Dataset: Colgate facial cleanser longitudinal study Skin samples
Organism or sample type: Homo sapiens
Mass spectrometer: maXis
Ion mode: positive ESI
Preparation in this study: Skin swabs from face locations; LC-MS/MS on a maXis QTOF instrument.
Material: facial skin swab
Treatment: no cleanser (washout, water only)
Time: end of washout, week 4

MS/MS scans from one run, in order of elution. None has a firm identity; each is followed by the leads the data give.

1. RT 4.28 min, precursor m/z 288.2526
252.2324	100	C16H30NO+
253.2334	39
288.2501	36	C16H34NO3+ precursor
222.2223	24	C15H28N+
270.2462	16
250.2150	14
271.2493	10
169.1637	6
203.1451	5
234.2255	5
171.0132	5
251.2205	5
168.1721	4
249.0300	4
170.1656	4
114.0998	4
186.1888	4
223.2245	4
231.1541	4
254.2173	3
95.0848	3
112.0732	3
235.2061	3
240.2302	3
264.1264	3
269.1873	3
218.1869	2
220.1950	2
What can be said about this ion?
Ion formula C16H34NO3+; adduct and structure open. A better scan would help confirm this. Confidence 0.92.

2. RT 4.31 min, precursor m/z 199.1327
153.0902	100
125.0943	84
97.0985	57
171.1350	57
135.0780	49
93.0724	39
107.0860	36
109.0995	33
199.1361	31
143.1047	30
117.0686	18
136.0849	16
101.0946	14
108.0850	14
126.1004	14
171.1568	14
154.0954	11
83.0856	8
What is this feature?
Ion formula C11H19O3+; adduct and structure open. A better scan would help confirm this. Some main peaks are unassigned, so the spectrum may be mixed.

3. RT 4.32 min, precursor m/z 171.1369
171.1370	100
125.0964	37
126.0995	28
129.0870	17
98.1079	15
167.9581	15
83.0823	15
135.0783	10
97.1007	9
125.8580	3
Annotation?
A weak lead: FA 8:1 ethyl ester, C10H18O2, [M+H]+.

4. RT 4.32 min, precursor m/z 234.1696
217.1442	100	C11H21O4+
218.1408	18
211.9379	14
135.0781	12
171.1048	11
199.1283	10
163.0674	9
171.1310	9
189.1183	9
109.0986	8
217.0718	8
188.9970	7
99.9815	4
217.7855	2
What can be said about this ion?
[M+NH4]+ of C11H20O4; best candidate, uncertain: azelaic acid monoethyl ester, CCOC(=O)CCCCCCCC(=O)O. A better scan would help confirm this. Confidence 0.62.
Candidates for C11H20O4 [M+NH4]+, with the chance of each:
- 62% azelaic acid monoethyl ester, CCOC(=O)CCCCCCCC(=O)O
- 38% other

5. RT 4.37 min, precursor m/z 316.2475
316.2477	100	C17H34NO4+ precursor
257.1753	14	C14H25O4+
85.0293	11	C4H5O2+
149.0594	10	C9H9O2+
189.1124	9	C9H17O4+
217.1088	5
185.1172	3	C10H17O3+
184.0796	3
156.1460	2
127.0777	2
81.0701	2	C6H9+
110.0681	2
275.2013	2
271.1682	2
239.1810	2
300.1519	2
109.0593	2
205.0751	2
133.0231	2
95.0851	2	C7H11+
297.0670	2
252.0540	2
231.2099	2
281.2317	2
105.0331	1	C7H5O+
281.2108	1	C17H29O3+
283.1143	1
269.1958	1
Which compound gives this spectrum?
Tentative composition C17H34NO4+. Class: Fatty Acyls. Confidence 0.87.

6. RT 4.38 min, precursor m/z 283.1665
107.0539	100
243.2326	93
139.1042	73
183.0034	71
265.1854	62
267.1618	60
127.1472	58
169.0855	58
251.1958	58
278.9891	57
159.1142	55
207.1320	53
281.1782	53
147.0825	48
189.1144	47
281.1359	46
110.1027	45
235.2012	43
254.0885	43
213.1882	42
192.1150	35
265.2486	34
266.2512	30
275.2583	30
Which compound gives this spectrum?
Ion formula C19H23O2+; adduct and structure open. A better scan would help confirm this. Some main peaks are unassigned, so the spectrum may be mixed.

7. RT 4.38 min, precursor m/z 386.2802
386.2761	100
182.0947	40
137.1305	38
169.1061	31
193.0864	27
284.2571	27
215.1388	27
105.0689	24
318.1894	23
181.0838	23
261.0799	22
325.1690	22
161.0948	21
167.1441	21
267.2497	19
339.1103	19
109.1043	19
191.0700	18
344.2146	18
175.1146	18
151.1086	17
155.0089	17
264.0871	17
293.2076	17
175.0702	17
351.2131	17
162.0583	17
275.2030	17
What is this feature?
Tentative composition C23H36N3O2+. A better scan would help confirm this. Some main peaks are unassigned, so the spectrum may be mixed.

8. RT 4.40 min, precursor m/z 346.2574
328.2457	100	C18H34NO4+
310.2376	77	C18H32NO3+
271.2245	67	C16H31O3+
329.2556	34
311.2257	33
235.2047	24	C16H27O+
95.0872	21
164.1136	20
141.1252	18
161.1304	16
164.1440	16	C11H18N+
211.1362	15
177.1703	15
233.0713	14
249.0229	14
269.1420	14
187.1342	13
241.1004	13
312.2220	12
330.2691	12
257.0766	12
287.1045	12
131.0842	12	C10H11+
267.0927	12
109.0680	11
217.2050	11
113.0920	10
273.1758	10
What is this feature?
Tentative composition C18H36NO5+. Confidence 0.84.
Candidates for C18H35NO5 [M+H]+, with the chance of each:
- 18% Broussonetine C, O=C(CCCO)CCCCCCCCCC1NC(CO)C(O)C1O
- 14% Broussonetine D, O=C(CCCCO)CCCCCCCCC1NC(CO)C(O)C1O
- 68% other

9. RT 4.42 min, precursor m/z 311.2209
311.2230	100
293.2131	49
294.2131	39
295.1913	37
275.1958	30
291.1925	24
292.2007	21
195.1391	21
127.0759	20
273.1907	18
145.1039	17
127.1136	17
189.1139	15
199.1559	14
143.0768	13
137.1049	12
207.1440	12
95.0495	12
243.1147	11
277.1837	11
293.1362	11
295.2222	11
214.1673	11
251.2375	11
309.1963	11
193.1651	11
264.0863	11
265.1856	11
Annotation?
Likely formula C18H30O4 ([M+H]+, ion C18H31O4+).

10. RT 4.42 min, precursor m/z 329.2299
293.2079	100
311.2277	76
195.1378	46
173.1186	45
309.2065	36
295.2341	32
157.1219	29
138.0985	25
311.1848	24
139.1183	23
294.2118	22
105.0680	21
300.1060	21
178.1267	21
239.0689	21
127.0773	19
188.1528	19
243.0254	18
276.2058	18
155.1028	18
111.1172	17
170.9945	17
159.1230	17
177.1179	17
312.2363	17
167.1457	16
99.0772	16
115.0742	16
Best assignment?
Tentative composition C18H33O5+. A better scan would help confirm this. Some main peaks are unassigned, so the spectrum may be mixed.

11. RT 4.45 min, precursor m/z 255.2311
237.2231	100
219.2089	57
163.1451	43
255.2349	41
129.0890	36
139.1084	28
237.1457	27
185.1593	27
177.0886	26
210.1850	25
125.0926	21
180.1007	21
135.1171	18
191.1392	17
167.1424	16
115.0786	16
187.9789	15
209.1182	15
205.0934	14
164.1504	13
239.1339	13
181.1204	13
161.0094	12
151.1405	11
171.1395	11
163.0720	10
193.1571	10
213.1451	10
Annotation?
Likely formula C16H30O2 ([M+H]+, ion C16H31O2+). Some main peaks are unassigned, so the spectrum may be mixed.

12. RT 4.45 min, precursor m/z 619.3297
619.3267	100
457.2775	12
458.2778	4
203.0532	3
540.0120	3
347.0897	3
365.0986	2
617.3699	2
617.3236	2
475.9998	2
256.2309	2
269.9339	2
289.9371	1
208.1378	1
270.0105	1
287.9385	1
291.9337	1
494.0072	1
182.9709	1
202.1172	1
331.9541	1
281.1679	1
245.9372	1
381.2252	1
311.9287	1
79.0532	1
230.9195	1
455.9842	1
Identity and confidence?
Tentative composition C28H52NaO13+. Another ion of the same compound would help confirm this.

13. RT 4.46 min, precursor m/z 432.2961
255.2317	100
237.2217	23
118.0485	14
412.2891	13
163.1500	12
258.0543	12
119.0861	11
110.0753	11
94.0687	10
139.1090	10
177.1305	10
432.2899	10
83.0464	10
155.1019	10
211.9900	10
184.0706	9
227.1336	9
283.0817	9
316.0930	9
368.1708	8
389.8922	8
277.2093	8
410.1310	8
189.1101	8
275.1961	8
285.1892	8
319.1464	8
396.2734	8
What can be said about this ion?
Precursor loses HF to 412.2891. Low-mass fragments fit 119.0861 C9H11+, 118.0485 C4H8NO3+. No confident formula. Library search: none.

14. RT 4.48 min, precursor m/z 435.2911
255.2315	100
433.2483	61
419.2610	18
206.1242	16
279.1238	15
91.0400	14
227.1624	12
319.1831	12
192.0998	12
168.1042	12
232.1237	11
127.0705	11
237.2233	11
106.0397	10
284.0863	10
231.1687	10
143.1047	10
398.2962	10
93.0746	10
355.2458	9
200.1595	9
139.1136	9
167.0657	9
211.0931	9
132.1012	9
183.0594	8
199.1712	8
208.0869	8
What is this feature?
Tentative composition C22H43O8+. A better scan would help confirm this.

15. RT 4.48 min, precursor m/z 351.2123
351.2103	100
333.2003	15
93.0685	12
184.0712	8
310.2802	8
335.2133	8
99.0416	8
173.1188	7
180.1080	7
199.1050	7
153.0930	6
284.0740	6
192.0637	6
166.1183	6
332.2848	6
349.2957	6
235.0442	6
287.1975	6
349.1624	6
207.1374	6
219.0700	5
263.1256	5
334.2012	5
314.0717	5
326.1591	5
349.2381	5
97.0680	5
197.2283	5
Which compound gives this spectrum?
Precursor loses H2O to 333.2003, CH2O2 + H2O to 287.1975. No confident formula. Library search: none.

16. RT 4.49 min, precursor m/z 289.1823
271.1726	100	C15H27O2S+
289.1814	23	C15H29O3S+ precursor
121.0976	15
272.1697	12
271.2198	11
191.1474	10	C10H23OS+
145.0677	9	C7H13OS+
247.1294	8
94.0057	8
105.0023	8
116.0714	7
176.9609	7
231.1153	7
131.0862	6	C10H11+
162.1348	6
239.1135	6
167.0003	6
189.1226	6
171.1046	6
253.1579	5
254.1624	5
161.1275	5
235.2123	5
141.0903	5	C8H13O2+
224.1151	5
97.1002	5	C7H13+
273.1595	5
91.0501	4
Annotation?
Likely formula C15H28O3S ([M+H]+, ion C15H29O3S+). A better scan would help confirm this. Confidence 0.74.

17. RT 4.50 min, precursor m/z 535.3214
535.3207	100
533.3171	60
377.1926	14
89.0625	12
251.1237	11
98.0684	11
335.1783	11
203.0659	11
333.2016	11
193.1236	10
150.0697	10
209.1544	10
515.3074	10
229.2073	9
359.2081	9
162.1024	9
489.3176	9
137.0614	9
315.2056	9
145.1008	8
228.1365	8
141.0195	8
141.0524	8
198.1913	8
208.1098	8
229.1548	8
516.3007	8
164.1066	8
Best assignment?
Precursor loses CH2O2 to 489.3176. Low-mass fragments fit 145.1008 C11H13+. No confident formula. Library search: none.

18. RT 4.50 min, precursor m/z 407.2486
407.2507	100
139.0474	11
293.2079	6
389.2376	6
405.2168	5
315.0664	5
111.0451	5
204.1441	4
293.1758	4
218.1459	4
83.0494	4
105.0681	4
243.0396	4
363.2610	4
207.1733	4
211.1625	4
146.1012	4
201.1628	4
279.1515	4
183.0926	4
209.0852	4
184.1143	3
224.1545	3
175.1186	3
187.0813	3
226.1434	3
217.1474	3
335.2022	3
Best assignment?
Precursor loses H2O to 389.2376, CO2 to 363.2610. Low-mass fragments fit 111.0451 C6H7O2+. No confident formula. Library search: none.

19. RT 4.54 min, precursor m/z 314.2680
278.2477	100	C18H32NO+
314.2705	49	C18H36NO3+ precursor
296.2585	33	C18H34NO2+
149.0603	23
248.2341	18
295.2291	17
279.2523	15
277.1833	10
249.1857	9
297.2306	8
297.2673	7
95.0852	7	C7H11+
195.1709	7
276.2284	7
278.1837	6
277.2085	6
129.0921	5	C7H13O2+
231.1773	5
262.2195	5
240.0981	5
251.1174	5
149.0990	4
312.1472	4
185.0764	4
197.1942	4
296.1970	4
102.0633	4
272.2510	4
What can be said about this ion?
Likely formula C18H35NO3 ([M+H]+, ion C18H36NO3+). Confidence 0.79.
